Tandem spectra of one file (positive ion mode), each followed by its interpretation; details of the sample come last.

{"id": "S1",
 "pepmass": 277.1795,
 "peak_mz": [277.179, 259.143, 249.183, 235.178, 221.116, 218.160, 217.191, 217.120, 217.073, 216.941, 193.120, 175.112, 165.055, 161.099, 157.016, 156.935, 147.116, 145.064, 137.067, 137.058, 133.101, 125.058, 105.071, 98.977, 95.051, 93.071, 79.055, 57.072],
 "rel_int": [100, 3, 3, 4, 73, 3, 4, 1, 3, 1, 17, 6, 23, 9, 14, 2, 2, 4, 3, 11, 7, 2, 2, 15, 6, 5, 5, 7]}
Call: Best ion formula, uncertain: C17H25O3+. This scan alone may not settle the call. (p = 0.78). Elutes at 48 s.

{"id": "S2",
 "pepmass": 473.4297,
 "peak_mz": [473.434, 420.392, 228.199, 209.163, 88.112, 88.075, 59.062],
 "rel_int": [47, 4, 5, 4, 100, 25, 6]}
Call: Fragments with one fitting formula: 88.112 C5H14N+, 88.075 C4H10NO+. Formula candidates: C27H57N2O4+ 0.13. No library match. Elutes at 186 s.

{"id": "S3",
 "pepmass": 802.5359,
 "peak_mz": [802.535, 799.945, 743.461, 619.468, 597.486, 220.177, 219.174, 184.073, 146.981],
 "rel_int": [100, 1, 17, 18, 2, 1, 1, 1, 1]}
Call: Neutral losses: C3H9N to 743.461. Assigned ions: 743.461 C41H69NaO8P+, 219.174 C15H23O+, 146.981 C2H5NaO4P+. Probably PC 36:5, C44H78NO8P, as [M+Na]+. (p = 0.86). Elutes at 348 s.

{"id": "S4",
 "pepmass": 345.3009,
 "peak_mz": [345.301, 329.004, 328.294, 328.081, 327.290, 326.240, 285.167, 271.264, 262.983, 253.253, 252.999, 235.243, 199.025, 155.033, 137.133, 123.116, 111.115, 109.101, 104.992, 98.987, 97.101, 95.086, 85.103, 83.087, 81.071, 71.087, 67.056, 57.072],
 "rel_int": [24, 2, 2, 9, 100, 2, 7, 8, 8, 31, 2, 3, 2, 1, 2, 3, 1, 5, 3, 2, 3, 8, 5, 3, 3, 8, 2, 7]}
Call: Neutral losses: H2O to 327.290. Fragment formulas: 327.290 C20H39O3+, 271.264 C17H35O2+, 253.253 C17H33O+, 95.086 C7H11+. Tentatively the lipid MG 17:0 (C20H40O4, [M+H]+). (p = 0.62). Elutes at 198 s.

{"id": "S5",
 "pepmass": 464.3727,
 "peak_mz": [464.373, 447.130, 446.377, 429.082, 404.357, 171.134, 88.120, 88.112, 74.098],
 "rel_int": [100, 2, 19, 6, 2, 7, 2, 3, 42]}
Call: Best ion formula, uncertain: C28H50NO4+. This scan alone may not settle the call. Elutes at 209 s.

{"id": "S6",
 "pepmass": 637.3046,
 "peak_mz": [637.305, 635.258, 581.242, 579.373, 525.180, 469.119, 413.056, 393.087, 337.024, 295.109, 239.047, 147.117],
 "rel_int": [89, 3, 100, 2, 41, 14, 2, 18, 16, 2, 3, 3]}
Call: Neutral losses: C4H8 to 581.242. Best ion formula, uncertain: C33H51O8P2+. Another ion of the same compound would help confirm this. (p = 0.76). Elutes at 154 s.

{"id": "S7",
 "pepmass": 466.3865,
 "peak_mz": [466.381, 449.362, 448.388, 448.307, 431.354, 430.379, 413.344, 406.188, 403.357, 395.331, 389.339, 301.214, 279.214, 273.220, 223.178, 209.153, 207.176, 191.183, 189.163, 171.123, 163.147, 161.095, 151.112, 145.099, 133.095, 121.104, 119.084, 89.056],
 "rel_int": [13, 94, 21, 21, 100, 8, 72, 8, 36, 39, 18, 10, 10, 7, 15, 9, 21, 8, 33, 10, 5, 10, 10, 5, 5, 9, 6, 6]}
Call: Neutral losses: NH3 to 449.362. Best ion formula, uncertain: C26H53NNaO4+. Another ion of the same compound would help confirm this. (p = 0.72). Elutes at 138 s.

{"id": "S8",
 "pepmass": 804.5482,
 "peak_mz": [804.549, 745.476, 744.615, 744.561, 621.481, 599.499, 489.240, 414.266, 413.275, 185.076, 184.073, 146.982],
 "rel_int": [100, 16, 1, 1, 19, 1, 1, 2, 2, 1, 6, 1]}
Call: Neutral losses: C3H9N to 745.476. Ion C44H80NNaO8P+, likely [M+Na]+ of C44H80NO8P; structure open. Class: Glycerophospholipids. (p = 0.72). Elutes at 516 s.

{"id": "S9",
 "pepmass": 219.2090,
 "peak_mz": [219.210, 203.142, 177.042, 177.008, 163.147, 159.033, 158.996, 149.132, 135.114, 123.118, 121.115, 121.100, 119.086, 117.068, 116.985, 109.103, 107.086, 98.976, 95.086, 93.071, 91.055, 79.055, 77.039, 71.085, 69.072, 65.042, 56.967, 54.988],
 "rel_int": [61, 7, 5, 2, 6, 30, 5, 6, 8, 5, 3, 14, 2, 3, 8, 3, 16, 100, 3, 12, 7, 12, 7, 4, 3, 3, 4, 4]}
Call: Assigned ions: 121.100 C9H13+, 107.086 C8H11+. Best ion formula, uncertain: C16H27+. Elutes at 630 s.

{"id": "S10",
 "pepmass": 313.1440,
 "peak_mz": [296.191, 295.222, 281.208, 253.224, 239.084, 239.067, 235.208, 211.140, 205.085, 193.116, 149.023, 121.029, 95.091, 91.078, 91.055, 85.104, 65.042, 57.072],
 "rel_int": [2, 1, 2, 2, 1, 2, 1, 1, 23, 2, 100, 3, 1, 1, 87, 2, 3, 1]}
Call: [M+H]+ of C19H20O4; a weak lead is Benzyl butyl phthalate, CCCCOC(=O)c1ccccc1C(=O)OCc1ccccc1 or something close to it. Class: Benzene and substituted derivatives. (p = 0.58). Elutes at 120 s.
Ranked candidates for C19H20O4 [M+H]+: Benzyl butyl phthalate, CCCCOC(=O)c1ccccc1C(=O)OCc1ccccc1 0.58; none of these 0.42

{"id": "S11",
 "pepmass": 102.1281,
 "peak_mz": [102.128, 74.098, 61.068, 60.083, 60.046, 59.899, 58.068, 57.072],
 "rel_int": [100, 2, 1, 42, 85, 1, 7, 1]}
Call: Best ion formula, uncertain: C6H16N+. Elutes at 182 s.

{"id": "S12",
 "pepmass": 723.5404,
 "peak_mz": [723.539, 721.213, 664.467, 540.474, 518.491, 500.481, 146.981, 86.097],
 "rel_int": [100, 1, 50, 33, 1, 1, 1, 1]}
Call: Neutral losses: C3H9N to 664.467. Tentatively the lipid SM 34:2;O2 (C39H77N2O6P, [M+Na]+). (p = 0.55). Elutes at 320 s.

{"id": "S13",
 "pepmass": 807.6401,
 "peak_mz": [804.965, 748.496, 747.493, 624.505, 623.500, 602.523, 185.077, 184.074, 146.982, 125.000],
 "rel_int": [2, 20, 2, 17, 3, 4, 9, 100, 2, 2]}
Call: Tentatively the lipid SM 42:5;O2 (C47H87N2O6P, [M+H]+). (p = 0.69). Elutes at 390 s.

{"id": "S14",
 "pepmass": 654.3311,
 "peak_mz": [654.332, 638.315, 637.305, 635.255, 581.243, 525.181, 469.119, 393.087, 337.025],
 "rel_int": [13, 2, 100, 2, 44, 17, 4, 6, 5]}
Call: Neutral losses: NH3 to 637.305. Main product ions: 637.305 C33H51O8P2+, 581.243 C29H43O8P2+. Tentatively CC(C)(C)c1ccc(OP2(=O)OCC3(CO2)COP(=O)(Oc2ccc(C(C)(C)C)cc2C(C)(C)C)OC3)c(C(C)(C)C)c1 (C33H50O8P2, [M+NH4]+). (p = 0.63). Elutes at 155 s.
Ranked candidates for C33H50O8P2 [M+NH4]+: CC(C)(C)c1ccc(OP2(=O)OCC3(CO2)COP(=O)(Oc2ccc(C(C)(C)C)cc2C(C)(C)C)OC3)c(C(C)(C)C)c1 0.63; none of these 0.37

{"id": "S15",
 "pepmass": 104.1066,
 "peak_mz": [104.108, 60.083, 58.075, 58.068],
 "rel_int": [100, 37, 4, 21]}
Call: Composition C5H14NO+; not identified further. Elutes at 122 s.

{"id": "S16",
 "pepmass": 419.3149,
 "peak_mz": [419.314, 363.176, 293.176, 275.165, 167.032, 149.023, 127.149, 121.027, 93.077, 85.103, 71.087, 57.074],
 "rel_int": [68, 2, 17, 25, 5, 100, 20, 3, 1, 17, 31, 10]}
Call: Main product ions: 275.165 C17H23O3+, 149.023 C8H5O3+, 71.087 C5H11+. Likely Diisononyl phthalate, CC(C)CCCCCCOC(=O)c1ccccc1C(=O)OCCCCCCC(C)C or a close isomer (C26H42O4, [M+H]+). Class: Benzene and substituted derivatives. (p = 0.76). Elutes at 282 s.
Ranked candidates for C26H42O4 [M+H]+: Diisononyl phthalate, CC(C)CCCCCCOC(=O)c1ccccc1C(=O)OCCCCCCC(C)C 0.76; Bis(3,5,5-trimethylhexyl) phthalate, CC(CCOC(=O)c1ccccc1C(=O)OCCC(C)CC(C)(C)C)CC(C)(C)C 0.08; none of these 0.16

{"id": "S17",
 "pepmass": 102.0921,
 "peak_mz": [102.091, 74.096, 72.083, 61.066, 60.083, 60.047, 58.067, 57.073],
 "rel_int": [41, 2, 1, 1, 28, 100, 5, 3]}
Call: Neutral losses: C2H2O to 60.083. Best ion formula, uncertain: C5H12NO+. Much of the strong signal is not assigned to this ion. Elutes at 120 s.

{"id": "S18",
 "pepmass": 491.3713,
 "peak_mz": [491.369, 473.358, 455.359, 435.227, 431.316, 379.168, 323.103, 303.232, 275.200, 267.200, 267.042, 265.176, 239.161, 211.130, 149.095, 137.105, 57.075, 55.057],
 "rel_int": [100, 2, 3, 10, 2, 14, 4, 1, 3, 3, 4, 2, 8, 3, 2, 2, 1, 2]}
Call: Fragments: 431.316 C27H43O4+, 303.232 C20H31O2+, 275.200 C18H27O2+, 149.095 C10H13O+. Best ion formula, uncertain: C30H51O5+. Elutes at 138 s.

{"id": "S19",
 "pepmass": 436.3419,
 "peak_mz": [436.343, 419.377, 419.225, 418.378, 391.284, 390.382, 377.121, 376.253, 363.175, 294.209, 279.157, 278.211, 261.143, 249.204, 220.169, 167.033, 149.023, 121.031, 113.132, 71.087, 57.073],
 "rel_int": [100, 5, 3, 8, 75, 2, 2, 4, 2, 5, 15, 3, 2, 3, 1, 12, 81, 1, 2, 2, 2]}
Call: Neutral losses: C2H7N to 391.284. Best ion formula, uncertain: C26H46NO4+. This scan alone may not settle the call. (p = 0.74). Elutes at 237 s.

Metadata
Source: Homo sapiens
Preparation in this study: Serum lipid extraction.
Method: LC-QTOF positive mode
Clinical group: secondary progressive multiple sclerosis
Material: serum
Data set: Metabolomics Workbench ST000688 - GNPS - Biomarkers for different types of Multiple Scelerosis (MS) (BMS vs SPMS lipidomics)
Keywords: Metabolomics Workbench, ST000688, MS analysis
